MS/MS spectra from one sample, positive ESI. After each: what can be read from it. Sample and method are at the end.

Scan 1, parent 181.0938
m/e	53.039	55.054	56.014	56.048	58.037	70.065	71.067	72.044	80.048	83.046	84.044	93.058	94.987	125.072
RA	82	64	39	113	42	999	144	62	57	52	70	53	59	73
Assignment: Low-mass fragments fit 72.044 C3H6NO+, 70.065 C4H8N+, 56.048 C3H6N+, 55.054 C4H7+, 53.039 C4H5+. tR 25 s.

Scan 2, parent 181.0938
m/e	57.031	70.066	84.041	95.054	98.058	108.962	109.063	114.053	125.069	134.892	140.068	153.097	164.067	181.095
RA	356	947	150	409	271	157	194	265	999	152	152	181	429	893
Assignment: Losses from the precursor: NH3 to 164.067. Low-mass fragments fit 70.066 C4H8N+. Tentative formulas, best first: C7H14N2NaO2+ (61% of fragment height). tR 26 s.

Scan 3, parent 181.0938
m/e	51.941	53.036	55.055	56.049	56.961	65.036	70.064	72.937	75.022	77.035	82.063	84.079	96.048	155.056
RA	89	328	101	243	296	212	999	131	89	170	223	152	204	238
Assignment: Low-mass fragments fit 84.079 C5H10N+, 70.064 C4H8N+, 56.049 C3H6N+, 55.055 C4H7+. tR 27 s.

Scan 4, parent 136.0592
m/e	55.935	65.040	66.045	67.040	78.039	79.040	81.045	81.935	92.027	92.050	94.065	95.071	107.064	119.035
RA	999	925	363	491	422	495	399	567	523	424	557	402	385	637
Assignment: Ion formula probably C4H10NO4+. This scan alone may not settle the call. Some main peaks are unassigned, so the spectrum may be mixed. tR 29 s.

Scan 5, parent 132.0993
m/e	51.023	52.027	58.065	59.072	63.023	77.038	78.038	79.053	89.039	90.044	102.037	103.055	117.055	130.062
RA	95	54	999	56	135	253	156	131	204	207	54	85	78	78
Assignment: Low-mass fragments fit 58.065 C3H8N+. tR 31 s.

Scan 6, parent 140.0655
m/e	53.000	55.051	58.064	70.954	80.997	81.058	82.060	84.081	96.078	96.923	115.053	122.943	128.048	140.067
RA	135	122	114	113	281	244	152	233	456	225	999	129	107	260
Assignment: Low-mass fragments fit 58.064 C3H8N+. tR 31 s.

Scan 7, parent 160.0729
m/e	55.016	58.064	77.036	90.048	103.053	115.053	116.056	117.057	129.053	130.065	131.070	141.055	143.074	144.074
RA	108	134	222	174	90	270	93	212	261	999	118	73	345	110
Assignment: [M+H]+ of C10H9NO; best candidate, uncertain: quinolin-4-ylmethanol, OCc1ccnc2ccccc12. tR 33 s.
Fragment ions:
  103.053 C8H7+ (C2H3NO lost)
  115.053 C9H7+ (CH3NO lost)
  130.065 C9H8N+ (CH2O lost)
Possible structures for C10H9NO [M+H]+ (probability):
  quinolin-4-ylmethanol, OCc1ccnc2ccccc12 0.54
  none of these 0.46

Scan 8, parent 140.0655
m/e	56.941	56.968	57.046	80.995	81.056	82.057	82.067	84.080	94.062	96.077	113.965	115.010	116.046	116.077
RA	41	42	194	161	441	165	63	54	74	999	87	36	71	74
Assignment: Low-mass fragments fit 84.080 C5H10N+. tR 37 s.

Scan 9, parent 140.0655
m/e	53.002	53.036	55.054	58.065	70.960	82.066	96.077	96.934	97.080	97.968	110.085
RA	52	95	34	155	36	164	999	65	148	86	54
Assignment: No confident match or formula. tR 39 s.

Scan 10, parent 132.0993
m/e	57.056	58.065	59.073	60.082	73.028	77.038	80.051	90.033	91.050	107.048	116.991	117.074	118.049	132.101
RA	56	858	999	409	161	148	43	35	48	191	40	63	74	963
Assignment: Low-mass fragments fit 58.065 C3H8N+. tR 41 s.

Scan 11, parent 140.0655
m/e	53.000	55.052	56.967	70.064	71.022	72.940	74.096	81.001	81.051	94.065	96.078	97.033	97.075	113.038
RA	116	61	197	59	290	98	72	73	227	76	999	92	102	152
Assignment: Low-mass fragments fit 71.022 C2H3N2O+. tR 41 s.

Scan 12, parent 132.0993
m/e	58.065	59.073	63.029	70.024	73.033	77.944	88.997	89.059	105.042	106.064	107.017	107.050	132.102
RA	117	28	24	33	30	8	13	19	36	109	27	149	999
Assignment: Low-mass fragments fit 89.059 C4H9O2+, 58.065 C3H8N+. tR 43 s.

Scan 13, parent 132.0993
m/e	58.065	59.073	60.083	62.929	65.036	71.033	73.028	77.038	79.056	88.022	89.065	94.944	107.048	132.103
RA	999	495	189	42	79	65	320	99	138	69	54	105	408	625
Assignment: Low-mass fragments fit 58.065 C3H8N+. tR 43 s.

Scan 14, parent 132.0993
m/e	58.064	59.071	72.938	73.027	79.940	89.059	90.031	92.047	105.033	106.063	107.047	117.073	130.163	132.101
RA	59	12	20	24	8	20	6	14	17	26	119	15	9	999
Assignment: Losses from the precursor: C3H9N to 73.027. Low-mass fragments fit 89.059 C4H9O2+, 73.027 C3H5O2+, 58.064 C3H8N+. tR 45 s.

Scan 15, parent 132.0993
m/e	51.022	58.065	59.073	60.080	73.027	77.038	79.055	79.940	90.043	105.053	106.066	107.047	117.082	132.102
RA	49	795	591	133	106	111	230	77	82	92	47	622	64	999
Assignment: Low-mass fragments fit 73.027 C3H5O2+, 60.080 C3H10N+, 58.065 C3H8N+. tR 45 s.

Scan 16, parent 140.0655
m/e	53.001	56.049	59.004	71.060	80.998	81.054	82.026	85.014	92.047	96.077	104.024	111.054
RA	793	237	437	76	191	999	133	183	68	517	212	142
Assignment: Low-mass fragments fit 71.060 C3H7N2+. tR 47 s.

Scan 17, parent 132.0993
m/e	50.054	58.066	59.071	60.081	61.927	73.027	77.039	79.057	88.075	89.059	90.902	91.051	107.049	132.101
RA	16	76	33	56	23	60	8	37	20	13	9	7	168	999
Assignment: Losses from the precursor: C3H9N to 73.027. Low-mass fragments fit 88.075 C4H10NO+, 73.027 C3H5O2+, 60.081 C3H10N+, 58.066 C3H8N+. tR 48 s.

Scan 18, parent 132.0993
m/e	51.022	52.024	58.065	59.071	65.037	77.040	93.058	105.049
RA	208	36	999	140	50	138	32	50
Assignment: C6H14NO2+; most likely C6H13NO2 as [M+H]+. No structure assigned. tR 50 s.
Fragment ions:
  51.022 C4H3+ (C2H11NO2 lost)
  58.065 C3H8N+ (C3H6O2 lost)
  65.037 C5H5+ (CH9NO2 lost)
Possible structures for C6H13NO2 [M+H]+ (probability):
  Alanine betaine, CC(C(=O)[O-])[N+](C)(C)C 0.10
  none of these 0.90

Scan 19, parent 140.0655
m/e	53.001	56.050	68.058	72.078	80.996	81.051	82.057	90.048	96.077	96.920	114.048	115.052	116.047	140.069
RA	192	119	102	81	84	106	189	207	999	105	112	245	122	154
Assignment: No annotation. tR 51 s.

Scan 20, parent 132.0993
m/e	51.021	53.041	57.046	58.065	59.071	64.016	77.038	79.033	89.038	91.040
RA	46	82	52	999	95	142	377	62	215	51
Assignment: Low-mass fragments fit 58.065 C3H8N+. tR 52 s.

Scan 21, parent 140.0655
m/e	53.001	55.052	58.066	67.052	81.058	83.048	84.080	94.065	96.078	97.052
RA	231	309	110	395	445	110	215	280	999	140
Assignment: Low-mass fragments fit 84.080 C5H10N+, 55.052 C4H7+. tR 55 s.

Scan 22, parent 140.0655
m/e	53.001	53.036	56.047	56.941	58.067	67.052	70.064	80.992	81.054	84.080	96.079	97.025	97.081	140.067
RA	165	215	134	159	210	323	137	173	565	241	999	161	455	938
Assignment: Losses from the precursor: C3H9N to 80.992. Low-mass fragments fit 84.080 C5H10N+, 70.064 C4H8N+. tR 57 s.

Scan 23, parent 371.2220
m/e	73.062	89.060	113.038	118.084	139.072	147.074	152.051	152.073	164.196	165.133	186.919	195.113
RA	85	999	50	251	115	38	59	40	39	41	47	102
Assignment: Likely Octaethylene glycol, OCCOCCOCCOCCOCCOCCOCCOCCO (C16H34O9, [M+H]+). This scan alone may not settle the call. tR 59 s.
Fragment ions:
  89.060 C4H9O2+ from *CCOCCO
  113.038 C9H5+
Possible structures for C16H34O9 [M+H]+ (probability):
  Octaethylene glycol, OCCOCCOCCOCCOCCOCCOCCOCCO 0.79
  none of these 0.21

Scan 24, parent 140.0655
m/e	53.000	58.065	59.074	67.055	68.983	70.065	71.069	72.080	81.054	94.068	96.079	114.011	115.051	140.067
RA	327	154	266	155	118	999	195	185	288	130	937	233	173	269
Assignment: Low-mass fragments fit 72.080 C4H10N+, 67.055 C5H7+. tR 60 s.

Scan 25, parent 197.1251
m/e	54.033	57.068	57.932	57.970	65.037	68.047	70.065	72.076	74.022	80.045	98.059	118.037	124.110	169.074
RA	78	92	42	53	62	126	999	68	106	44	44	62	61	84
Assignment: Low-mass fragments fit 74.022 C2H4NO2+, 70.065 C4H8N+. tR 61 s.

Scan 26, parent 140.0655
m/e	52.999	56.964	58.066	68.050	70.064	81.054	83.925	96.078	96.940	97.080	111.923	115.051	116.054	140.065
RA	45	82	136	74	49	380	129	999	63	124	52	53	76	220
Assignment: Ion formula probably C5H11NNaO2+. tR 61 s.
Fragment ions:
  52.999 CH2NaO+ (C4H9NO lost)
  58.066 C3H8N+ (C2H3NaO2 lost)
  68.050 C4H6N+ (CH5NaO2 lost)
  70.064 C4H8N+ (CH3NaO2 lost)
  96.078 C4H11NNa+ (CO2 lost)

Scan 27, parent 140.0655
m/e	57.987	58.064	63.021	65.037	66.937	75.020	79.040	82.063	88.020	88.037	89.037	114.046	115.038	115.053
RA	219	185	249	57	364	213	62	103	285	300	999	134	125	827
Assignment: Low-mass fragments fit 88.037 C3H6NO2+, 58.064 C3H8N+. tR 63 s.

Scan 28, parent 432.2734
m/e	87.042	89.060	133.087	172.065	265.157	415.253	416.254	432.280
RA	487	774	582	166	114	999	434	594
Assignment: Likely Nonaethylene glycol, OCCOCCOCCOCCOCCOCCOCCOCCOCCO (C18H38O10, [M+NH4]+). tR 64 s.
Fragment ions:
  89.060 C4H9O2+ from *CCOCCO
  133.087 C6H13O3+ from *CCOCCOCCO
  415.253 C18H39O10+ (NH3 lost)
  432.280 C18H42NO10+ precursor
Possible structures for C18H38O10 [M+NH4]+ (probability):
  Nonaethylene glycol, OCCOCCOCCOCCOCCOCCOCCOCCOCCO 0.73
  none of these 0.27

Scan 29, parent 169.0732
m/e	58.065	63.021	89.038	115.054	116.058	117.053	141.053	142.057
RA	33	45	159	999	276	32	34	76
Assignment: [M+H]+ of C11H8N2; a weak lead is Norharman, c1ccc2c(c1)[nH]c1cnccc12 or something close to it. tR 67 s.
Fragment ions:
  63.021 C5H3+
  89.038 C7H5+ (C4H4N2 lost)
  115.054 C9H7+ (C2H2N2 lost)
Possible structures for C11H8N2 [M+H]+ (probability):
  Norharman, c1ccc2c(c1)[nH]c1cnccc12 0.38
  Carboline, c1ccc2c(c1)[nH]c1ncccc12 0.05
  none of these 0.57

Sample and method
Organism: Antarctic bacteria
Instrument: Agilent QTOF
Study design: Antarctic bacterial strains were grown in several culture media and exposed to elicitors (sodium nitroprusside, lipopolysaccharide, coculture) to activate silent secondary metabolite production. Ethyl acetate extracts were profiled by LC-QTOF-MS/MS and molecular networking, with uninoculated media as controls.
Treatment: sodium nitroprusside (SNP)
Medium: SCA
Project: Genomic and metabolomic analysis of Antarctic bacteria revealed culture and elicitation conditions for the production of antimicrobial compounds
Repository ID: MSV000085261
